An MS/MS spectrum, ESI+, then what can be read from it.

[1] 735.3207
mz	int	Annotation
529.284	4	C23H45O13+
649.321	6	C32H50NaO12+ (loss of C3H2O3)
673.312	4
691.227	3
691.331	85	C34H52NaO13+ (loss of CO2)
692.336	30
693.332	9
735.320	100	C35H52NaO15+ (precursor)
Which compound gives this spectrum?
Likely formula C35H52O15 ([M+Na]+, ion C35H52NaO15+). Likely class: Prenol lipids. tR 6.2 min.

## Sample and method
Source given for the study: food metagenome
Mass spectrometer: maXis
Study design: Untargeted LC-MS/MS foodomics survey of many different foods (plants, meats, fish, teas, nuts) extracted with ethanol. Each sample is a different food item, so the design is a catalogue of food types rather than an intervention.
Preparation in this study: Global FoodOmics ethanol extraction; C18 reversed-phase UHPLC; Bruker maXis Impact QTOF, positive polarity data-dependent LC-MS/MS.
Method: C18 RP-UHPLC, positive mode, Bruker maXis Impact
Food type: Orange_peel
Setting: food
Material: blood orange peel
Extract: ethanol
Title: GFOP - Food subset - Ion Identity Networking
Accession: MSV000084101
